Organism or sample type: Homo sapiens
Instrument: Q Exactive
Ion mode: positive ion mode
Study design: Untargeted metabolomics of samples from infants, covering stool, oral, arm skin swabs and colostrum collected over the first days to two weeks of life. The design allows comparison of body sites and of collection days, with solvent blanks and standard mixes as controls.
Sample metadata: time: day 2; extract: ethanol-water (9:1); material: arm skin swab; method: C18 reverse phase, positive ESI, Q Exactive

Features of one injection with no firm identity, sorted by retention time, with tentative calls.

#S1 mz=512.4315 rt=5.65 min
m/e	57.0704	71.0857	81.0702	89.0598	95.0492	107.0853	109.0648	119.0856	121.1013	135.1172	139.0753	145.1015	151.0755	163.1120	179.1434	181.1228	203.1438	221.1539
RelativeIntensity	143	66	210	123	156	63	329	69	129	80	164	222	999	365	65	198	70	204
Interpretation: Tentative composition C30H58NO5+. This scan alone may not settle the call.
Peaks:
  57.0704: C4H9+
  71.0857: C5H11+
  81.0702: C6H9+
  95.0492: C6H7O+
  107.0853: C8H11+
  109.0648: C7H9O+
  119.0856: C9H11+
  121.1013: C9H13+
  135.1172: C10H15+
  139.0753: C8H11O2+
  145.1015: C11H13+
  151.0755: C9H11O2+
  163.1120: C11H15O+
  179.1434: C12H19O+
  181.1228: C11H17O2+
  203.1438: C14H19O+
  221.1539: C14H21O2+

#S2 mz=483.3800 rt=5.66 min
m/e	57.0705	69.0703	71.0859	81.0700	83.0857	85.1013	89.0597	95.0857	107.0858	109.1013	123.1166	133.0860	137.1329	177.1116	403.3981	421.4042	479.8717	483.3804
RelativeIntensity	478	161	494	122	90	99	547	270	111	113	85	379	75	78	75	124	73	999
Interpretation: C30H52NaO3+; most likely C30H52O3 as [M+Na]+. No structure assigned.
Peaks:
  57.0705: C4H9+
  69.0703: C5H9+
  71.0859: C5H11+
  81.0700: C6H9+
  83.0857: C6H11+
  85.1013: C6H13+
  95.0857: C7H11+
  107.0858: C8H11+
  109.1013: C8H13+
  123.1166: C9H15+
  137.1329: C10H17+
  483.3804: C30H52NaO3+ precursor

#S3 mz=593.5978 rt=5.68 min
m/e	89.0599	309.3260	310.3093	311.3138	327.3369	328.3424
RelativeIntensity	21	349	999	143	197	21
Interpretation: [M+H]+ of C38H76N2O2; probably CCCCCCCCCCCCCCCCCC(=O)NCCNC(=O)CCCCCCCCCCCCCCCCC or a near isomer.
Peaks:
  309.3260: C20H41N2+
  310.3093: C20H40NO+
  327.3369: C20H43N2O+
Chance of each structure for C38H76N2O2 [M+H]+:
  CCCCCCCCCCCCCCCCCC(=O)NCCNC(=O)CCCCCCCCCCCCCCCCC: 0.75
  not listed: 0.25

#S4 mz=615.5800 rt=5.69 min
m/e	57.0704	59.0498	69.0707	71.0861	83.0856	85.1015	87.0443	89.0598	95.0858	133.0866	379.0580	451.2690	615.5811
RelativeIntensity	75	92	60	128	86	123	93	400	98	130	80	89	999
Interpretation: [M+Na]+ of C38H76N2O2; probably CCCCCCCCCCCCCCCCCC(=O)NCCNC(=O)CCCCCCCCCCCCCCCCC or a near isomer. This ion alone may not settle the call.
Peaks:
  57.0704: C4H9+
  59.0498: C3H7O+
  69.0707: C5H9+
  71.0861: C5H11+
  83.0856: C6H11+
  85.1015: C6H13+
  87.0443: C4H7O2+
  95.0858: C7H11+
  615.5811: C38H76N2NaO2+ precursor

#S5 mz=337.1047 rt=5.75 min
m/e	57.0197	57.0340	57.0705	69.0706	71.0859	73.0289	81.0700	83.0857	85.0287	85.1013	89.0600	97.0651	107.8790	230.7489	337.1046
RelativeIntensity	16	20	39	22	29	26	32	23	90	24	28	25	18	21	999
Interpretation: Tentative composition C18H18NaO5+. This scan alone may not settle the call.
Peaks:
  57.0340: C3H5O+
  57.0705: C4H9+
  69.0706: C5H9+
  71.0859: C5H11+
  73.0289: C3H5O2+
  81.0700: C6H9+
  83.0857: C6H11+
  85.0287: C4H5O2+
  85.1013: C6H13+
  97.0651: C6H9O+
  337.1046: C18H18NaO5+ precursor

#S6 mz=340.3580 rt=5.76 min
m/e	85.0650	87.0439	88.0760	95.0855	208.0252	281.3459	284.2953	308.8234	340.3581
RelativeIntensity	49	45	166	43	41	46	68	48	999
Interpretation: Tentative composition C22H46NO+.
Peaks:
  85.0650: C5H9O+
  88.0760: C4H10NO+
  95.0855: C7H11+
  284.2953: C18H38NO+
  340.3581: C22H46NO+ precursor
Chance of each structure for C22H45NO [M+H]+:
  Docosanamide, CCCCCCCCCCCCCCCCCCCCCC(N)=O: 0.42
  N-butyloctadecanamide, CCCCCCCCCCCCCCCCCC(=O)NCCCC: 0.12
  4-octadecylmorpholine, CCCCCCCCCCCCCCCCCCN1CCOCC1: 0.04
  not listed: 0.42

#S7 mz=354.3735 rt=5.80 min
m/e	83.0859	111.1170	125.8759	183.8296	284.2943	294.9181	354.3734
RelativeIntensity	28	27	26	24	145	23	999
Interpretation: Tentative composition C23H48NO+.
Peaks:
  83.0859: C6H11+
  111.1170: C8H15+
  284.2943: C18H38NO+
  354.3734: C23H48NO+ precursor
Chance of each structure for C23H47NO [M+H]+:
  N-pentan-3-yloctadecanamide, CCCCCCCCCCCCCCCCCC(=O)NC(CC)CC: 0.08
  N-(3-methylbutyl)octadecanamide, CCCCCCCCCCCCCCCCCC(=O)NCCC(C)C: 0.07
  N-(3-methylbutan-2-yl)octadecanamide, CCCCCCCCCCCCCCCCCC(=O)NC(C)C(C)C: 0.04
  amylamine-C18:0, CCCCCCCCCCCCCCCCCC(=O)NCCCCC: 0.04
  not listed: 0.77

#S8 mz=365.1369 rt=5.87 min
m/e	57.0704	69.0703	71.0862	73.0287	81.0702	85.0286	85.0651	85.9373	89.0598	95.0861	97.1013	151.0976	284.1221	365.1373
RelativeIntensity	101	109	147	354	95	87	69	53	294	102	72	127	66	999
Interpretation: [M+Na]+ of C20H22O5; a weak lead is Di(propylene glycol) dibenzoate, CC(COCC(C)OC(=O)c1ccccc1)OC(=O)c1ccccc1 or something close to it. This ion alone may not settle the call.
Peaks:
  57.0704: C4H9+
  69.0703: C5H9+
  71.0862: C5H11+
  73.0287: C3H5O2+
  81.0702: C6H9+
  85.0286: C4H5O2+
  85.0651: C5H9O+
  95.0861: C7H11+
  97.1013: C7H13+
  151.0976: C6H15O4+
  365.1373: C20H22NaO5+ precursor

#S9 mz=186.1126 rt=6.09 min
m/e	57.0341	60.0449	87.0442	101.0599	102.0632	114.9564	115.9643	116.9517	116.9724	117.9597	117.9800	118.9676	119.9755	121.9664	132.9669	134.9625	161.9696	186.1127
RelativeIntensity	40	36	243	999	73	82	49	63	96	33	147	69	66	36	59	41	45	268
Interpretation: Tentative composition C9H16NO3+.
Peaks:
  87.0442: C4H7O2+
  101.0599: C5H9O2+
  186.1127: C9H16NO3+ precursor

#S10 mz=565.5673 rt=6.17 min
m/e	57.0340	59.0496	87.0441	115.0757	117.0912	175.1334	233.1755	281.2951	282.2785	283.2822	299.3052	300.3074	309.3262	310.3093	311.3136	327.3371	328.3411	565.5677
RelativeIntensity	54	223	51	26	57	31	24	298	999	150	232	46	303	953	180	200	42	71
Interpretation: [M+H]+ of C36H72N2O2; probably N-[2-(hexadecanoylamino)ethyl]octadecanamide, CCCCCCCCCCCCCCCCCC(=O)NCCNC(=O)CCCCCCCCCCCCCCC or a near isomer.
Peaks:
  57.0340: C3H5O+
  59.0496: C3H7O+
  87.0441: C4H7O2+
  117.0912: C6H13O2+
  281.2951: C18H37N2+
  282.2785: C18H36NO+
  299.3052: C18H39N2O+
  309.3262: C20H41N2+
  310.3093: C20H40NO+
  327.3371: C20H43N2O+
  565.5677: C36H73N2O2+ precursor
Chance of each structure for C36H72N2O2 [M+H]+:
  N-[2-(hexadecanoylamino)ethyl]octadecanamide, CCCCCCCCCCCCCCCCCC(=O)NCCNC(=O)CCCCCCCCCCCCCCC: 0.73
  not listed: 0.27

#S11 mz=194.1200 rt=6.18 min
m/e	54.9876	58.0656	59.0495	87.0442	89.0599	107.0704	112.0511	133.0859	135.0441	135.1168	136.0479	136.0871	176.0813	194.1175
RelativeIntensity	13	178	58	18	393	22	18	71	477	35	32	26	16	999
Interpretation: C11H16NO2+; most likely C11H15NO2 as [M+H]+. No structure assigned.
Peaks:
  58.0656: C3H8N+
  59.0495: C3H7O+
  135.0441: C8H7O2+
  135.1168: C10H15+
  194.1175: C11H16NO2+ precursor
Chance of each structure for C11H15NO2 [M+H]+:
  Butyl 4-aminobenzoate, CCCCOC(=O)c1ccc(N)cc1: 0.20
  pentyl pyridine-4-carboxylate, CCCCCOC(=O)c1ccncc1: 0.04
  not listed: 0.76

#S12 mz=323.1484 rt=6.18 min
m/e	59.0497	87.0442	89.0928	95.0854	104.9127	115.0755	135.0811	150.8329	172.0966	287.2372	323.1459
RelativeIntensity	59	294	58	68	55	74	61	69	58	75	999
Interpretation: Tentative composition C15H24NaO6+. This scan alone may not settle the call.
Peaks:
  59.0497: C3H7O+
  87.0442: C4H7O2+
  95.0854: C7H11+
  115.0755: C6H11O2+
  135.0811: C9H11O+
  323.1459: C15H24NaO6+ precursor

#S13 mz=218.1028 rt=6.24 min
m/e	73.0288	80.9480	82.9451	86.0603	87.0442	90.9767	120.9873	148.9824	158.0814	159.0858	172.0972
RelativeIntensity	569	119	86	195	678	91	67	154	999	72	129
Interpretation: C9H16NO5+; most likely C9H15NO5 as [M+H]+. No structure assigned.
Peaks:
  73.0288: C3H5O2+
  86.0603: C4H8NO+
  87.0442: C4H7O2+
  158.0814: C7H12NO3+
  172.0972: C8H14NO3+
Chance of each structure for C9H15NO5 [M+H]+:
  2-[2-acetyloxyethyl(formyl)amino]ethyl acetate, CC(=O)OCCN(C=O)CCOC(C)=O: 0.11
  not listed: 0.89

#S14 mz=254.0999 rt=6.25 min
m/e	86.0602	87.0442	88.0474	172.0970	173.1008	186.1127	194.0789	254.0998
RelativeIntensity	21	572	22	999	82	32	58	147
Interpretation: [M+Na]+ of C10H17NO5; best candidate, uncertain: 2-[acetyl(2-acetyloxyethyl)amino]ethyl acetate, CC(=O)OCCN(CCOC(C)=O)C(C)=O.
Peaks:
  87.0442: C4H7O2+
  172.0970: C8H14NO3+
  194.0789: C8H13NNaO3+
  254.0998: C10H17NNaO5+ precursor
Chance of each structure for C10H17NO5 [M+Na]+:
  2-[acetyl(2-acetyloxyethyl)amino]ethyl acetate, CC(=O)OCCN(CCOC(C)=O)C(C)=O: 0.65
  not listed: 0.35

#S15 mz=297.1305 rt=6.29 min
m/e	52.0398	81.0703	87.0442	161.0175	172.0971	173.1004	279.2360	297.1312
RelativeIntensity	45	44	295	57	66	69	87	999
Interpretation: Tentative composition C13H22NaO6+. The call may need more than this one scan.
Peaks:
  81.0703: C6H9+
  87.0442: C4H7O2+
  297.1312: C13H22NaO6+ precursor

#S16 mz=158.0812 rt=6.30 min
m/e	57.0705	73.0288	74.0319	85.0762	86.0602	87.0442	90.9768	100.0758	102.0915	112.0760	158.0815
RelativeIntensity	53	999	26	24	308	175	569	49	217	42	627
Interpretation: Tentative composition C7H12NO3+.
Peaks:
  57.0705: C4H9+
  73.0288: C3H5O2+
  86.0602: C4H8NO+
  87.0442: C4H7O2+
  100.0758: C5H10NO+
  102.0915: C5H12NO+
  112.0760: C6H10NO+
  158.0815: C7H12NO3+ precursor

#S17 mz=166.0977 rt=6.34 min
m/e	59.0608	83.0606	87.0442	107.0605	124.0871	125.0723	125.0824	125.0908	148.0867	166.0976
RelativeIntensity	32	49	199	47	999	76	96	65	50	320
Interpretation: C8H12N3O+; most likely C8H11N3O as [M+H]+. No structure assigned.
Peaks:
  83.0606: C4H7N2+
  107.0605: C6H7N2+
  124.0871: C6H10N3+
  148.0867: C8H10N3+
  166.0976: C8H12N3O+ precursor
Chance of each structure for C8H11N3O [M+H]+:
  N-(2,5-dimethylpyrimidin-4-yl)acetamide, CC(=O)Nc1nc(C)ncc1C (in silico): 0.09
  CC(=O)Nc1cnc(C)nc1C (in silico): 0.04
  CC(=O)Nc1nc(C)cnc1C (in silico): 0.04
  not listed: 0.83

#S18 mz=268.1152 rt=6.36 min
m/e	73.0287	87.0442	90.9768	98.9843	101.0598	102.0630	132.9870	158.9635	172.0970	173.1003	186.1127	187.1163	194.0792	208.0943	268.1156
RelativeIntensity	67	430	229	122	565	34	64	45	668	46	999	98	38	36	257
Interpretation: C11H19NNaO5+; most likely C11H19NO5 as [M+Na]+. No structure assigned. This ion alone may not settle the call.
Peaks:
  73.0287: C3H5O2+
  87.0442: C4H7O2+
  101.0598: C5H9O2+
  172.0970: C8H14NO3+
  186.1127: C9H16NO3+
  268.1156: C11H19NNaO5+ precursor

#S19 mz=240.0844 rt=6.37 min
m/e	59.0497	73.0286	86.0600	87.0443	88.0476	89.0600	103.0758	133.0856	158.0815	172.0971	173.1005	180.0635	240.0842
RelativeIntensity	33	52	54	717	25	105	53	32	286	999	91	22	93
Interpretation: C9H15NNaO5+; most likely C9H15NO5 as [M+Na]+. No structure assigned. This ion alone may not settle the call.
Peaks:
  73.0286: C3H5O2+
  86.0600: C4H8NO+
  87.0443: C4H7O2+
  89.0600: C4H9O2+
  103.0758: C5H11O2+
  158.0815: C7H12NO3+
  172.0971: C8H14NO3+
  240.0842: C9H15NNaO5+ precursor

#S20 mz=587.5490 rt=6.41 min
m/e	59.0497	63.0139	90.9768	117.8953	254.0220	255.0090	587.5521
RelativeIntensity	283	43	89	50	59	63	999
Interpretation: Composition C36H72N2NaO2+; not identified further. This ion alone may not settle the call.

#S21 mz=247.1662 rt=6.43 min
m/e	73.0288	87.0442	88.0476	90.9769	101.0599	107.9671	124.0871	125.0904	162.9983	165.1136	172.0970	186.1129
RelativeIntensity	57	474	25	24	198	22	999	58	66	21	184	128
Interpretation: Tentative composition C12H19N6+. The call may need more than this one scan.
Peaks:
  124.0871: C6H10N3+

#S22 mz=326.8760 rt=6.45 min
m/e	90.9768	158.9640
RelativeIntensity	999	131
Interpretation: Probably not a sample metabolite as such: salt cluster ion, C2H6O6Cl2Na4K+.

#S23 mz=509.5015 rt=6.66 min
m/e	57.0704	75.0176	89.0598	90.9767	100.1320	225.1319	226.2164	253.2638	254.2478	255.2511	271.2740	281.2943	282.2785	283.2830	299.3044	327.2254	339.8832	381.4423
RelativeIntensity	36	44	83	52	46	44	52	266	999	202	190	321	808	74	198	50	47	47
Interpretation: [M+H]+ of C32H64N2O2; probably N-[2-(tetradecanoylamino)ethyl]hexadecanamide, CCCCCCCCCCCCCCCC(=O)NCCNC(=O)CCCCCCCCCCCCC or a near isomer.
Peaks:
  226.2164: C14H28NO+
  253.2638: C16H33N2+
  254.2478: C16H32NO+
  271.2740: C16H35N2O+
  281.2943: C18H37N2+
  282.2785: C18H36NO+
  299.3044: C18H39N2O+
Chance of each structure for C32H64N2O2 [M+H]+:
  N-[2-(tetradecanoylamino)ethyl]hexadecanamide, CCCCCCCCCCCCCCCC(=O)NCCNC(=O)CCCCCCCCCCCCC: 0.77
  not listed: 0.23

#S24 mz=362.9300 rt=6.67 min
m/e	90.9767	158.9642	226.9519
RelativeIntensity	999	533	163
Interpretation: Probably not a sample metabolite as such: salt cluster ion, C2H9O10SNa6+.

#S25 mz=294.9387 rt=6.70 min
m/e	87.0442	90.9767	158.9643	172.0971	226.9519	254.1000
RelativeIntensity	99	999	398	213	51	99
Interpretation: Likely inorganic or metal-containing ion.
